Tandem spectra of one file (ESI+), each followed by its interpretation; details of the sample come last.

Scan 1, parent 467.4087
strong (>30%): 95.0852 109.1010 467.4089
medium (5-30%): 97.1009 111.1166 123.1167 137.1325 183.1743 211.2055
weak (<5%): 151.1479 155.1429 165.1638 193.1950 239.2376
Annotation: Best ion formula, uncertain: C29H55O4+. Estimated probability 0.66. Retention 1513 s.
Peak formulas, by exact mass: 95.0852: C7H11+; 97.1009: C7H13+; 109.1010: C8H13+; 111.1166: C8H15+; 123.1167: C9H15+; 137.1325: C10H17+; 155.1429: C10H19O+; 165.1638: C12H21+; 183.1743: C12H23O+; 193.1950: C14H25+; 211.2055: C14H27O+; 467.4089: C29H55O4+ (precursor)

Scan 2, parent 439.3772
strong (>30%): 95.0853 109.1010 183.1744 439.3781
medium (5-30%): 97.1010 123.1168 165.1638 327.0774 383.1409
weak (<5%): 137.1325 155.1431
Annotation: Best ion formula, uncertain: C27H51O4+. Likely class: Glycerolipids. Possibly formed in the source. Estimated probability 0.80. Retention 1516 s.
Peak formulas, by exact mass: 95.0853: C7H11+; 97.1010: C7H13+; 109.1010: C8H13+; 123.1168: C9H15+; 155.1431: C10H19O+; 165.1638: C12H21+; 183.1744: C12H23O+; 439.3781: C27H51O4+ (precursor)

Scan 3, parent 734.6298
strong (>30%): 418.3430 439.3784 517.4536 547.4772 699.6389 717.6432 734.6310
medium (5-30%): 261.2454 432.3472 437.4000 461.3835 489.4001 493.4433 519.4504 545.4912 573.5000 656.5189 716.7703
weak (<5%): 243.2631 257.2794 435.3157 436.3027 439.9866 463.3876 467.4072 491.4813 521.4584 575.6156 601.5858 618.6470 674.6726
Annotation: The ion is C45H84NO6+. This scan alone may not settle the call. Retention 1499 s.

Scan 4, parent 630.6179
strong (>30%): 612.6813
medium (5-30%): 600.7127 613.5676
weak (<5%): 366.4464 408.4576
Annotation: Best ion formula, uncertain: C42H80NO2+. This scan alone may not settle the call. Much of the strong signal is not assigned to this ion. Retention 1467 s.

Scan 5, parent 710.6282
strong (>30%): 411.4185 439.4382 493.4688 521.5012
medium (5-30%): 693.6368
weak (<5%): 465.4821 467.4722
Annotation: The ion is C43H84NO6+. This scan alone may not settle the call. Retention 1515 s.

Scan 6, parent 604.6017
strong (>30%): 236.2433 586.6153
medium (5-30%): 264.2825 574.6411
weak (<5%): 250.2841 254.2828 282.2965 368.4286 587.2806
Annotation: The ion is C40H78NO2+. This scan alone may not settle the call. Much of the strong signal is not assigned to this ion. Retention 1480 s.

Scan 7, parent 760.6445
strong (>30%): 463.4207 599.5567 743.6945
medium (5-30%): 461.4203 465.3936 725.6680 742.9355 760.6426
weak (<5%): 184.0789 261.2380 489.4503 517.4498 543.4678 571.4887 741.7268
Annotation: The ion is C47H86NO6+. This scan alone may not settle the call. Much of the strong signal is not assigned to this ion. Retention 1496 s.

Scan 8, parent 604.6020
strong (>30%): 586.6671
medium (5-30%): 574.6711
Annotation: Best ion formula, uncertain: C40H78NO2+. This scan alone may not settle the call. Much of the strong signal is not assigned to this ion. Retention 1471 s.

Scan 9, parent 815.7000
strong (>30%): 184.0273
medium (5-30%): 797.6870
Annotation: Best ion formula, uncertain: C47H96N2O6P+. This scan alone may not settle the call. Retention 1474 s.

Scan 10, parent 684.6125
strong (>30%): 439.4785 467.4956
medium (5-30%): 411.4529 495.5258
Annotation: The ion is C41H82NO6+. This scan alone may not settle the call. Much of the strong signal is not assigned to this ion. Retention 1513 s.

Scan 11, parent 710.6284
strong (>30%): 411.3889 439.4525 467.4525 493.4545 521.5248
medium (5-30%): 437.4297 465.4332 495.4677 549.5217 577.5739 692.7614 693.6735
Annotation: The ion is C43H84NO6+. This scan alone may not settle the call. Retention 1526 s.

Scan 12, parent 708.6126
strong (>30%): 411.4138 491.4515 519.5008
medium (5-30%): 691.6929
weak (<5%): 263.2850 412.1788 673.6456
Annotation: The ion is C43H82NO6+. This scan alone may not settle the call. Retention 1476 s.

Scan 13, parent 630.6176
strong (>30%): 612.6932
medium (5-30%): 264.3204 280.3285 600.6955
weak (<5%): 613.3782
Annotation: The ion is C42H80NO2+. This scan alone may not settle the call. Much of the strong signal is not assigned to this ion. Retention 1477 s.

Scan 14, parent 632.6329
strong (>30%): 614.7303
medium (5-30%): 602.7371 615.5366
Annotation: Best ion formula, uncertain: C42H82NO2+. This scan alone may not settle the call. Much of the strong signal is not assigned to this ion. Retention 1518 s.

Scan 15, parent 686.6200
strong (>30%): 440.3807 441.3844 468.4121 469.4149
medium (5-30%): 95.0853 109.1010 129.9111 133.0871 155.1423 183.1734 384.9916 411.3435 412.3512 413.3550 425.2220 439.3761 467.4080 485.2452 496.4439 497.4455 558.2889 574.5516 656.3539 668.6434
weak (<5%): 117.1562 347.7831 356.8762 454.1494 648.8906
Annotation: Best ion formula, uncertain: C41H82NO6+. The selected precursor is its M+2 isotope peak. Retention 1516 s.

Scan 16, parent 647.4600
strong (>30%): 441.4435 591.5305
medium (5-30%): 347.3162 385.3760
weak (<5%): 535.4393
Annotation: [M+H]+ of C42H63O3P; best candidate, uncertain: Irgafos 168, CC(C)(C)c1ccc(OP(Oc2ccc(C(C)(C)C)cc2C(C)(C)C)Oc2ccc(C(C)(C)C)cc2C(C)(C)C)c(C(C)(C)C)c1. This scan alone may not settle the call. Estimated probability 0.55. Retention 1480 s.
Peak formulas, by exact mass: 441.4435: C32H57+
Possible structures for C42H63O3P [M+H]+ (probability): Irgafos 168, CC(C)(C)c1ccc(OP(Oc2ccc(C(C)(C)C)cc2C(C)(C)C)Oc2ccc(C(C)(C)C)cc2C(C)(C)C)c(C(C)(C)C)c1 0.55; tris(2,4-dibutylphenyl) phosphite, CCCCc1ccc(OP(Oc2ccc(CCCC)cc2CCCC)Oc2ccc(CCCC)cc2CCCC)c(CCCC)c1 0.04; tris(2,5-dibutylphenyl) phosphite, CCCCc1ccc(CCCC)c(OP(Oc2cc(CCCC)ccc2CCCC)Oc2cc(CCCC)ccc2CCCC)c1 0.04; something else 0.37

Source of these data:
Sample origin: Homo sapiens
Mass spectrometer: LTQ Velos ETD
Study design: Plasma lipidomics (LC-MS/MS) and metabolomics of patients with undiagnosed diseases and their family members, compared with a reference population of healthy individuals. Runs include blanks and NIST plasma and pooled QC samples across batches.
Sample: material: blood plasma; method: LC-MS/MS lipidomics, positive mode
Project: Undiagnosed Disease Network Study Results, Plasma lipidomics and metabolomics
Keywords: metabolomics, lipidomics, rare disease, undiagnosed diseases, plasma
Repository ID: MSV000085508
